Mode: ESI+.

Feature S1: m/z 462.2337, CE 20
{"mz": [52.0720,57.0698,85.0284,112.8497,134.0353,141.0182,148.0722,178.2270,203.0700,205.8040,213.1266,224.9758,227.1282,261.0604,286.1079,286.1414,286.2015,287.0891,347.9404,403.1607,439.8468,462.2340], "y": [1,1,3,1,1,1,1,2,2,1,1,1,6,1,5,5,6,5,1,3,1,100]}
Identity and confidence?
Tentative composition C21H36NO10+. This scan alone may not settle the call. (p = 0.75).
Peak formulas, by exact mass: m/z 57.0698 C4H9+ | m/z 85.0284 C4H5O2+ | m/z 141.0182 C6H5O4+ | m/z 203.0700 C12H11O3+ | m/z 224.9758 C4H3NO10+• | m/z 227.1282 C12H19O4+ | m/z 261.0604 C10H13O8+ | m/z 286.1414 C14H22O6+• | m/z 286.2015 C15H28NO4+ | m/z 403.1607 C18H27O10+ | m/z 462.2340 C21H36NO10+ precursor

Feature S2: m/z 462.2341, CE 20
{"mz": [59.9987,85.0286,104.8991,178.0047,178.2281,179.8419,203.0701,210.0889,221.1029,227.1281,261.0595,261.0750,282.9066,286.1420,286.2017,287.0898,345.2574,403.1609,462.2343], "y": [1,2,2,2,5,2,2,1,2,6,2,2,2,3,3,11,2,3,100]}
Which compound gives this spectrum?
Tentative composition C21H36NO10+. This scan alone may not settle the call.

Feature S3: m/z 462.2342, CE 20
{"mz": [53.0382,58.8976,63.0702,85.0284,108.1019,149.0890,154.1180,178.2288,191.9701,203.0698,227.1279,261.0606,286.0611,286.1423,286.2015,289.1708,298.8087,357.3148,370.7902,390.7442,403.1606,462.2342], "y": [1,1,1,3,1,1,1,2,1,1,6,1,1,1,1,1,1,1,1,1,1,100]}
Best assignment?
Tentative composition C21H36NO10+. This scan alone may not settle the call. (p = 0.75).
Peak formulas, by exact mass: m/z 53.0382 C4H5+ | m/z 85.0284 C4H5O2+ | m/z 203.0698 C12H11O3+ | m/z 227.1279 C12H19O4+ | m/z 261.0606 C10H13O8+ | m/z 286.1423 C14H22O6+• | m/z 286.2015 C15H28NO4+ | m/z 403.1606 C18H27O10+ | m/z 462.2342 C21H36NO10+ precursor

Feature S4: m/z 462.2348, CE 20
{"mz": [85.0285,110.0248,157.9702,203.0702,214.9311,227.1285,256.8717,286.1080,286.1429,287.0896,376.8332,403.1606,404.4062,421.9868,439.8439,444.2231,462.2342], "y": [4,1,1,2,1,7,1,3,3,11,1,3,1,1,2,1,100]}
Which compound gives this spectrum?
Tentative composition C21H36NO10+. This scan alone may not settle the call.

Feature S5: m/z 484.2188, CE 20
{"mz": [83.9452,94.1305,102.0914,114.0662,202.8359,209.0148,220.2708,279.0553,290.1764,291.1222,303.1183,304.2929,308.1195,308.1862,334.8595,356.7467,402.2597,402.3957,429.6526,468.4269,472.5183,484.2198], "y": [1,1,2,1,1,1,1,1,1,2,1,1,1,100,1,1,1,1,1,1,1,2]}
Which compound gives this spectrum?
Ion C23H34NO10+, likely [M+H]+ of C23H33NO10; structure open. This scan alone may not settle the call. (p = 0.77).
Peak formulas, by exact mass: m/z 308.1862 C17H26NO4+ | m/z 484.2198 C23H34NO10+ precursor

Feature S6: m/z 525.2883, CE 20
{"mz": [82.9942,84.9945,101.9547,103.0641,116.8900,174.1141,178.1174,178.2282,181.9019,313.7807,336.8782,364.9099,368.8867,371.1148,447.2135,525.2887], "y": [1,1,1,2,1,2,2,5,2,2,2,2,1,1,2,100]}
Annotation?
The ion is C22H46NaO12+. Another ion of the same compound would help confirm this.

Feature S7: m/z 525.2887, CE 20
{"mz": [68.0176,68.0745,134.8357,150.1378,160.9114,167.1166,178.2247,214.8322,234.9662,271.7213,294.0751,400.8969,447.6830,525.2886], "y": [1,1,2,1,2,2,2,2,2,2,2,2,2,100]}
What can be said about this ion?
The ion is C22H46NaO12+. Another ion of the same compound would help confirm this.

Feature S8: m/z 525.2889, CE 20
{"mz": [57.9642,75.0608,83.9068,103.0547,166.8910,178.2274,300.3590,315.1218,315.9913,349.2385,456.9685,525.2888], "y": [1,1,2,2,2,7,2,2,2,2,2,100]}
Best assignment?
The ion is C22H46NaO12+. Another ion of the same compound would help confirm this.

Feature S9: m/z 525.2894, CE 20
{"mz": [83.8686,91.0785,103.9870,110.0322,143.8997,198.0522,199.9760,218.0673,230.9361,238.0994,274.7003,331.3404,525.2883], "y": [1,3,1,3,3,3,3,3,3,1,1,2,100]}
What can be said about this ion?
The ion is C22H46NaO12+. Another ion of the same compound would help confirm this.

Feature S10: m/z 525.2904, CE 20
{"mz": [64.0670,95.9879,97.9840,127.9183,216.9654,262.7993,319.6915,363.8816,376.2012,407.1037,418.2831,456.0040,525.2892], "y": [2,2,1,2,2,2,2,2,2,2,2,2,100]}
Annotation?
The ion is C22H46NaO12+. Another ion of the same compound would help confirm this.

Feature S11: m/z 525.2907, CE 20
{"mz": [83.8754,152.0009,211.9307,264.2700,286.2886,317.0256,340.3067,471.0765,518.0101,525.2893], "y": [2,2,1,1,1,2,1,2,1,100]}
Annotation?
Tentative composition C22H46NaO12+. Another ion of the same compound would help confirm this.

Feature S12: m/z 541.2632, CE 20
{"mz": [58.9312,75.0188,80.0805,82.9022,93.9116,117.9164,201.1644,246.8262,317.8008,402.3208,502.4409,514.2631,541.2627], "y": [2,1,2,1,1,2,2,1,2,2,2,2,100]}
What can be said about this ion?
The ion is C22H46KO12+. Another ion of the same compound would help confirm this.

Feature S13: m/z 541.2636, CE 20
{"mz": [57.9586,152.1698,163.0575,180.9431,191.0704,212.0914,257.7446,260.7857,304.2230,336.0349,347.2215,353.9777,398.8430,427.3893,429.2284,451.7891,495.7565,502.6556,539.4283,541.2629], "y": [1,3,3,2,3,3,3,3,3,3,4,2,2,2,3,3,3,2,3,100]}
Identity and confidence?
The ion is C22H46KO12+. Another ion of the same compound would help confirm this.

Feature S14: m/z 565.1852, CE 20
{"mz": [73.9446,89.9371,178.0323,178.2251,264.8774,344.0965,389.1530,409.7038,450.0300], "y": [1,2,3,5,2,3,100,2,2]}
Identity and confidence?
Neutral losses: C6H8O6 to 389.1530. Ranked ion formulas (unconfirmed): C26H33N2O10S+ (62% of fragment height).

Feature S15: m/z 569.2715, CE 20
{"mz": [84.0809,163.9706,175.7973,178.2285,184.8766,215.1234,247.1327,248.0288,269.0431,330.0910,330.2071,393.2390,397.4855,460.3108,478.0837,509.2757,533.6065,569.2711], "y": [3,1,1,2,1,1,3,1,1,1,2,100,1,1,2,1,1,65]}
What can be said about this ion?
Ion C27H41N2O11+, likely [M+H]+ of C27H40N2O11; structure open. (p = 0.74).
Peak formulas, by exact mass: m/z 393.2390 C21H33N2O5+ | m/z 569.2711 C27H41N2O11+ precursor

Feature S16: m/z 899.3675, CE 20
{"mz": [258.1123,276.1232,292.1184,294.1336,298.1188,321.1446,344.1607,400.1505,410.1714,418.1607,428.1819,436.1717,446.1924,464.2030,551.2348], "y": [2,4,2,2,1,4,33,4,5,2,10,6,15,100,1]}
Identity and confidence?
Tentative composition C42H55N6O16+. This scan alone may not settle the call. (p = 0.71).
Peak formulas, by exact mass: m/z 344.1607 C18H22N3O4+ | m/z 410.1714 C22H24N3O5+ | m/z 428.1819 C22H26N3O6+ | m/z 436.1717 C20H26N3O8+ | m/z 446.1924 C22H28N3O7+

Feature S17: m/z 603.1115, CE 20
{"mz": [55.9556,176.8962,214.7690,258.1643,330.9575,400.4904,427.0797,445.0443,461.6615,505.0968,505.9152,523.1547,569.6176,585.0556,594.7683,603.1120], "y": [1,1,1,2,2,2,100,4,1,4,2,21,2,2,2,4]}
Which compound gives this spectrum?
Neutral losses: SO3 to 523.1547, C6H8O6 to 427.0797.

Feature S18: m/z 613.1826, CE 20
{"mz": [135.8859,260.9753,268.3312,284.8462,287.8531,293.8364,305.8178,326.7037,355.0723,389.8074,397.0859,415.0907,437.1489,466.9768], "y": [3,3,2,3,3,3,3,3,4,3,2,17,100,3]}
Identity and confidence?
Ranked ion formulas (unconfirmed): C33H29N2O10+ (51% of fragment height).

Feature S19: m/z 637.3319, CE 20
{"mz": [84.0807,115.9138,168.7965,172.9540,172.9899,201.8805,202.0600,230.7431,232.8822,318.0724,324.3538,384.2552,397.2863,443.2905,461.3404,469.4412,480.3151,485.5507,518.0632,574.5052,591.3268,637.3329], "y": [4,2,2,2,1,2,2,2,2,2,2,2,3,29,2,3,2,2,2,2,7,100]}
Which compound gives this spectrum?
Neutral losses: CH2O2 to 591.3268. Small ions: 84.0807 C5H10N+. Commonly read as 84.0807 (lysine or pipecolate immonium), though other structures fit.

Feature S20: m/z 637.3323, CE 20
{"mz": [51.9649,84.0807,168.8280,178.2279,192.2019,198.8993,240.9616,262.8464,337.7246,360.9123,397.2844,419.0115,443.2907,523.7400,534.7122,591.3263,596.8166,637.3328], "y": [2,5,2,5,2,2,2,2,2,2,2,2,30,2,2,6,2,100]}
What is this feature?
Neutral losses: CH2O2 to 591.3263. Small ions: 84.0807 C5H10N+. Commonly read as 84.0807 (lysine or pipecolate immonium), though other structures fit.

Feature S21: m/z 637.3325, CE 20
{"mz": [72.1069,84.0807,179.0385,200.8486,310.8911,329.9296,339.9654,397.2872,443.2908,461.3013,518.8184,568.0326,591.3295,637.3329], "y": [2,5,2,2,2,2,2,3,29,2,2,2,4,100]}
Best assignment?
Tentative composition C32H49N2O11+. (p = 0.55).
Peak formulas, by exact mass: m/z 84.0807 C5H10N+ | m/z 443.2908 C26H39N2O4+ | m/z 461.3013 C26H41N2O5+ | m/z 591.3295 C31H47N2O9+ | m/z 637.3329 C32H49N2O11+ precursor

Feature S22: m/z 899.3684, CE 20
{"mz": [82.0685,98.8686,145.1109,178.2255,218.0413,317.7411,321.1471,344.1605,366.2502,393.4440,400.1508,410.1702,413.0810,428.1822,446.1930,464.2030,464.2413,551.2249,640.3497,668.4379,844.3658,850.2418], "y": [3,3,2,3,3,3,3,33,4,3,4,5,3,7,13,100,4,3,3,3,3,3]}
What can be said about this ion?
Tentative composition C42H55N6O16+. This scan alone may not settle the call. (p = 0.71).
Peak formulas, by exact mass: m/z 344.1605 C18H22N3O4+ | m/z 400.1508 C20H22N3O6+ | m/z 428.1822 C22H26N3O6+ | m/z 446.1930 C22H28N3O7+

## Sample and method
Study organism: Homo sapiens
Title: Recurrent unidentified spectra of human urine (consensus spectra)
